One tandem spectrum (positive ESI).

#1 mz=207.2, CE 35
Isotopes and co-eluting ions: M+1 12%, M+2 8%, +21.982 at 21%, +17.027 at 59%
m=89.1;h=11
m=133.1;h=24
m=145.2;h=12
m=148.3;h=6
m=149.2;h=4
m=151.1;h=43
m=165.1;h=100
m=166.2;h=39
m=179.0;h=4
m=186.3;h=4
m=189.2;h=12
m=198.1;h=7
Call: Tentative composition C10H23O4+. The call may need more than this one scan. Elutes at 29.3 min.

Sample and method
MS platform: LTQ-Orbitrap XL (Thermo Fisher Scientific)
Sample: blank or medium control
Project: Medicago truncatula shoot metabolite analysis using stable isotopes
